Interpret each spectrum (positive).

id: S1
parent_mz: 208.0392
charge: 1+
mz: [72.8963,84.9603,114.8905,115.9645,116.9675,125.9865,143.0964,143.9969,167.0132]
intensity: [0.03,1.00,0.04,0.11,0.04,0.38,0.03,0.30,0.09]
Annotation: Probably not a sample metabolite as such: calcium adduct ion, CaC7H10N3O2+. Elutes at 924 s.

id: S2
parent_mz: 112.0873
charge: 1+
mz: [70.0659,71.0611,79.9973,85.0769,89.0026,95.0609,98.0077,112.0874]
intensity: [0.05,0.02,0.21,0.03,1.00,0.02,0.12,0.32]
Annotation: C5H10N3+; most likely C5H9N3 as [M+H]+. No structure assigned. Much of the strong signal is not assigned to this ion. Elutes at 924 s.

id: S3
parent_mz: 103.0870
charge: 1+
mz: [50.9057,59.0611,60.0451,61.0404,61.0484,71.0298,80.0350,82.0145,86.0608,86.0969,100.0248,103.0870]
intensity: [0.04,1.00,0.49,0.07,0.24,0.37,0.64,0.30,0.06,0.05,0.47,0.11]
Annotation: C4H11N2O+; most likely C4H10N2O as [M+H]+. No structure assigned. Much of the strong signal is not assigned to this ion. Elutes at 925 s.

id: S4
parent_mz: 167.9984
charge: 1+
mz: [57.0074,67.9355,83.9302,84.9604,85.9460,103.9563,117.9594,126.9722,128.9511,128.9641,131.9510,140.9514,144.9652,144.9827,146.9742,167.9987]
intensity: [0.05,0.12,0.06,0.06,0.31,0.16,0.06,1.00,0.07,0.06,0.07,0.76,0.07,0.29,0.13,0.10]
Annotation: Reads as inorganic or metal-containing ion. Elutes at 925 s.

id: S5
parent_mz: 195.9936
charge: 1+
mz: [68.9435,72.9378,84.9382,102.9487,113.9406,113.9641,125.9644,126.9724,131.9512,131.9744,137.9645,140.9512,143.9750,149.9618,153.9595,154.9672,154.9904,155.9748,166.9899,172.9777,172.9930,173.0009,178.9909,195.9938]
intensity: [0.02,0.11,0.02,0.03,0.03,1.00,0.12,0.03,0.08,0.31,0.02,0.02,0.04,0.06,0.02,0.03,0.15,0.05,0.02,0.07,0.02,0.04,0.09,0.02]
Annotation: Reads as inorganic or metal-containing ion. Elutes at 926 s.

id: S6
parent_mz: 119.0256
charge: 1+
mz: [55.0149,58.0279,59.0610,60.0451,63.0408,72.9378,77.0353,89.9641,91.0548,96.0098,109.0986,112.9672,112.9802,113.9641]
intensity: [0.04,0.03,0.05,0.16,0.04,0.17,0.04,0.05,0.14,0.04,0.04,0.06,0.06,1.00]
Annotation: Reads as inorganic or metal-containing ion. Elutes at 928 s.

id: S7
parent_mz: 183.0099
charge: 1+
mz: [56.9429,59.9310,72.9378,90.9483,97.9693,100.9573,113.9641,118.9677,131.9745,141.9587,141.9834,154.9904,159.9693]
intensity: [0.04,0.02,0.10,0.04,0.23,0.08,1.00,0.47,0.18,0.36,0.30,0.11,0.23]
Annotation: Reads as inorganic or metal-containing ion. Elutes at 928 s.

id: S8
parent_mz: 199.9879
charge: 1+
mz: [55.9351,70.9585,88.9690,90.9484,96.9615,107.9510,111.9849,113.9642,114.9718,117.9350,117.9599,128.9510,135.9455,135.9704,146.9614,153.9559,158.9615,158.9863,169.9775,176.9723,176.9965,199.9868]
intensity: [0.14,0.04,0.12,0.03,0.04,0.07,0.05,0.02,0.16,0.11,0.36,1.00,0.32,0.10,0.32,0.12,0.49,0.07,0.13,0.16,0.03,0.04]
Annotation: Reads as inorganic or metal-containing ion. Elutes at 929 s.

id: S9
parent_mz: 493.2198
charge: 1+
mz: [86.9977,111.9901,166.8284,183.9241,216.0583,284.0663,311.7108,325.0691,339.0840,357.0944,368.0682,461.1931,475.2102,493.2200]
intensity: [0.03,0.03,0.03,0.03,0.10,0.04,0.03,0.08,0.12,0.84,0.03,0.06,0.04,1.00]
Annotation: C27H34NaO7+; most likely C27H34O7 as [M+Na]+. No structure assigned. Elutes at 929 s.

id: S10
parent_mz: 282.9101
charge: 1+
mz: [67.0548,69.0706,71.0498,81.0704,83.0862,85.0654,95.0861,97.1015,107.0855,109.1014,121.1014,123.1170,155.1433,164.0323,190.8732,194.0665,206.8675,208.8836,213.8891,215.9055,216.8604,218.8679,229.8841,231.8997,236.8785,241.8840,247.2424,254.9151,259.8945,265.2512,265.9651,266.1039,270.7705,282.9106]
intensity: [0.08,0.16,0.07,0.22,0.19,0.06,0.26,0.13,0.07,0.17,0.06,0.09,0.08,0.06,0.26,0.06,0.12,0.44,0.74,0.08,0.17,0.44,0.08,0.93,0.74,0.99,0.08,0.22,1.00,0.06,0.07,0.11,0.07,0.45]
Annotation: Reads as inorganic or metal-containing ion. Elutes at 929 s.

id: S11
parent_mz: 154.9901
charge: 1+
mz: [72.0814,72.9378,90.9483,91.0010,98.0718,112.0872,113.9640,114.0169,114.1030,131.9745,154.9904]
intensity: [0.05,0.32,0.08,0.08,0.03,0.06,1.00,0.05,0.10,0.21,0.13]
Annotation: Reads as inorganic or metal-containing ion. Elutes at 930 s.

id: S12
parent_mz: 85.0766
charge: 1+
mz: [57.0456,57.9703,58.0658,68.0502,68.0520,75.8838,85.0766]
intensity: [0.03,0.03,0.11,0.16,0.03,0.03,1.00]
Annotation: C4H9N2+; most likely C4H8N2 as [M+H]+. No structure assigned. Elutes at 930 s.
Peak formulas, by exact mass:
m/z 85.0766 C4H9N2+ precursor
m/z 68.0502 C4H6N+ (loss of NH3)
m/z 58.0658 C3H8N+ (loss of HCN)
m/z 57.0456 C2H5N2+ (loss of C2H4)

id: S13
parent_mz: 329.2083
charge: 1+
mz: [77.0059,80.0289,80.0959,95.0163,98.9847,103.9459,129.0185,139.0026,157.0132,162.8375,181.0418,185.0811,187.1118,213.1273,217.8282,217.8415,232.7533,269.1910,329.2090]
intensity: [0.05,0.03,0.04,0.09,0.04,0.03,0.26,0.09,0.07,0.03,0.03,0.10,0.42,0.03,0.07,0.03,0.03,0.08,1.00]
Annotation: Ion formula C19H30NaO3+; adduct and structure open. This ion alone may not settle the call. Elutes at 931 s.

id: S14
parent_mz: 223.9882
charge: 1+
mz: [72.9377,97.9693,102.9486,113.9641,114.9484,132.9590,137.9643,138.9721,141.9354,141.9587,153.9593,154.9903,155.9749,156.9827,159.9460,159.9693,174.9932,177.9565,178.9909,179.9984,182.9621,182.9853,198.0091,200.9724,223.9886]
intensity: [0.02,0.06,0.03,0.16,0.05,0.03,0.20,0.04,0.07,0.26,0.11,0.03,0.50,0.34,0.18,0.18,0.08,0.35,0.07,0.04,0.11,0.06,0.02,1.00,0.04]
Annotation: Reads as inorganic or metal-containing ion. Elutes at 931 s.

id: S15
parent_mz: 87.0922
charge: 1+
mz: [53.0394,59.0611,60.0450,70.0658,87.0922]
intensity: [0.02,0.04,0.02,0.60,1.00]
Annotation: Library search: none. Formula: undetermined. Losses from the precursor: NH3 to 70.0658. Low-mass fragments fit 70.0658 C4H8N+, 59.0611 C2H7N2+. Often a marker: 70.0658 (proline immonium); isomers are possible. Elutes at 931 s.

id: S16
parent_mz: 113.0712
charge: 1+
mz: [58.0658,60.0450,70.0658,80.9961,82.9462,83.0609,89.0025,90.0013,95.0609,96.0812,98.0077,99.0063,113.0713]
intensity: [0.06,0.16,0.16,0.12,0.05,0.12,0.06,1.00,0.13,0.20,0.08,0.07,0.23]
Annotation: Ion formula C5H9N2O+; adduct and structure open. This scan alone may not settle the call. Elutes at 932 s.

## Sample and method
Organism or sample type: Gossypium
Acquired on: Q Exactive
Preparation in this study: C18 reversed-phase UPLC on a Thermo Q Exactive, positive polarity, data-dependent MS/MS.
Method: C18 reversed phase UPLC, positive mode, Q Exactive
Material: cotton leaves
Title: Massive Cotton pos gutcontent faeces
Accession: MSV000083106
